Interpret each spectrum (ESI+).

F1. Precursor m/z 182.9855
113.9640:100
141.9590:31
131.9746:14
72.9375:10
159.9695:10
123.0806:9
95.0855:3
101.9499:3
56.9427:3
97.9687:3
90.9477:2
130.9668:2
Likely inorganic or metal-containing ion. (p = 0.80). It comes off at 5.8 min.

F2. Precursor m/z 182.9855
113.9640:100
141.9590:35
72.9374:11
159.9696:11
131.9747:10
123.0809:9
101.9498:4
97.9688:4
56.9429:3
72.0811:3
Likely inorganic or metal-containing ion. (p = 0.80). It comes off at 5.3 min.

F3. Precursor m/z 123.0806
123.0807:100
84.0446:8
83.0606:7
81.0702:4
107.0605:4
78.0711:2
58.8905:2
Composition C8H11O+; not identified further. This scan alone may not settle the call. It comes off at 5.7 min.

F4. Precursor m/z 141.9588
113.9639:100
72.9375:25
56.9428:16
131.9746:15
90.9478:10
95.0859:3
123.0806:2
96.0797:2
Likely inorganic or metal-containing ion. (p = 0.80). It comes off at 5.3 min.

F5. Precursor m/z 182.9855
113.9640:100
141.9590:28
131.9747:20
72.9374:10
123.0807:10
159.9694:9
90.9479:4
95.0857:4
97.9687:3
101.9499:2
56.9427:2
Likely inorganic or metal-containing ion. (p = 0.80). It comes off at 5.7 min.

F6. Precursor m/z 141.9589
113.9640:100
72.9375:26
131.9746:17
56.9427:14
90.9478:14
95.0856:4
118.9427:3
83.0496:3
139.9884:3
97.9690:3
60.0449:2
Likely inorganic or metal-containing ion. (p = 0.80). It comes off at 5.4 min.

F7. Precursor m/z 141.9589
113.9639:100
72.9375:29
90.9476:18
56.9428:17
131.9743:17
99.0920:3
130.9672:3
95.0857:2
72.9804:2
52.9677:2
Likely inorganic or metal-containing ion. (p = 0.80). It comes off at 5.5 min.

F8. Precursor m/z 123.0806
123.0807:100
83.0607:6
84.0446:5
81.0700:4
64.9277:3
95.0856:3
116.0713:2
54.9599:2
Ion formula probably C8H11O+. This scan alone may not settle the call. It comes off at 5.6 min.

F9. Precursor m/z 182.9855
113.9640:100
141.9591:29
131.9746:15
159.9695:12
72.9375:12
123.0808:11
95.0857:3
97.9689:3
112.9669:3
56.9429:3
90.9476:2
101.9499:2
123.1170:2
Likely inorganic or metal-containing ion. (p = 0.80). It comes off at 5.6 min.

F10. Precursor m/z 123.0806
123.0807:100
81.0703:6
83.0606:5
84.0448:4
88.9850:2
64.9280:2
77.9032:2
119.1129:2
Ion formula probably C8H11O+. It comes off at 5.6 min.

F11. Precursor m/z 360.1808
163.0756:100 = C10H11O2+
149.0603:49 = C9H9O2+
105.0339:29 = C7H5O+
164.0794:20
99.0442:13 = C5H7O2+
97.0650:12 = C6H9O+
330.3608:7
167.9738:6
150.0633:6
105.0397:5
71.9680:5
[M+NH4]+ of C20H22O5; probably Di(propylene glycol) dibenzoate, CC(COCC(C)OC(=O)c1ccccc1)OC(=O)c1ccccc1 or a near isomer. Likely class: Benzene and substituted derivatives. (p = 0.74). It comes off at 5.3 min.
Structure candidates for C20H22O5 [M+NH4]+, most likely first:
- Di(propylene glycol) dibenzoate, CC(COCC(C)OC(=O)c1ccccc1)OC(=O)c1ccccc1: 29%
- 2-(2-benzoyloxypropoxy)propyl benzoate, CC(COC(=O)c1ccccc1)OCC(C)OC(=O)c1ccccc1: 11%
- 2-(1-benzoyloxypropan-2-yloxy)propyl benzoate, CC(COC(=O)c1ccccc1)OC(C)COC(=O)c1ccccc1: 4%
- 3-(3-benzoyloxypropoxy)propyl benzoate, O=C(OCCCOCCCOC(=O)c1ccccc1)c1ccccc1: 4%
- none of these: 52%

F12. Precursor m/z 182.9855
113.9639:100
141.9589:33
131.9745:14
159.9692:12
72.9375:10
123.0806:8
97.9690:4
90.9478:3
Likely inorganic or metal-containing ion. (p = 0.80). It comes off at 5.4 min.

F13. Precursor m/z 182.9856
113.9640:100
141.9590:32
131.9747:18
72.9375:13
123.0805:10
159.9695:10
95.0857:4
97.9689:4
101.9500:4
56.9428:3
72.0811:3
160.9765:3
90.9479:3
Likely inorganic or metal-containing ion. (p = 0.80). It comes off at 5.2 min.

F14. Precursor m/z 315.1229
149.0601:100 = C9H9O2+ (piece *CCOC(=O)c1ccccc1)
150.0634:18
105.0337:14 = C7H5O+ benzoyl
[M+H]+ of C18H18O5, probably Diethylene glycol dibenzoate, O=C(OCCOCCOC(=O)c1ccccc1)c1ccccc1. (p = 0.84). It comes off at 5.3 min.
Structure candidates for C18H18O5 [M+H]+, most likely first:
- Diethylene glycol dibenzoate, O=C(OCCOCCOC(=O)c1ccccc1)c1ccccc1: 84%
- none of these: 16%

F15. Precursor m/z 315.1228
149.0600:100 = C9H9O2+ (piece *CCOC(=O)c1ccccc1)
88.0758:13
105.0338:12 = C7H5O+ benzoyl
255.2320:7
150.0632:6
106.0865:5
[M+H]+ of C18H18O5, probably Diethylene glycol dibenzoate, O=C(OCCOCCOC(=O)c1ccccc1)c1ccccc1. (p = 0.82). It comes off at 5.2 min.
Structure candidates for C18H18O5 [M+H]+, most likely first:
- Diethylene glycol dibenzoate, O=C(OCCOCCOC(=O)c1ccccc1)c1ccccc1: 82%
- none of these: 18%

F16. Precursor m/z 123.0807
123.0807:100 = C8H11O+ precursor
79.0181:3 = C5H3O+ (C3H8 lost)
79.0545:2 = C6H7+ (C2H4O lost)
88.0236:2
81.0699:2 = C6H9+ (C2H2O lost)
56.9655:2
102.1002:2
95.0858:2 = C7H11+ (CO lost)
90.9231:2
Ion C8H11O+, likely [M+H]+ of C8H10O; structure open. (p = 0.75). It comes off at 5.5 min.
Structure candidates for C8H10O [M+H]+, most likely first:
- 6-methylbicyclo[2.2.1]hept-5-en-2-one, CC1=CC2CC(=O)C1C2: 5%
- 2-Phenylethanol, OCCc1ccccc1: 4%
- 6-methylidenebicyclo[2.2.1]hept-2-en-1-ol, C=C1CC2C=CC1(O)C2 (in silico): 3%
- none of these: 88%

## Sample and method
Source: Homo sapiens
MS platform: Q Exactive
Study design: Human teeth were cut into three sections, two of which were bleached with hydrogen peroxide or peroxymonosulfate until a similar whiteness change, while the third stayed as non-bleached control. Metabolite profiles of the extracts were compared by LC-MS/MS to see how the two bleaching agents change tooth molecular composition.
Material: tooth crown (enamel and dentin)
Treatment: no bleaching (control)
Method: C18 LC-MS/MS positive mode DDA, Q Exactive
Project: phase 3 300 human teeth samples
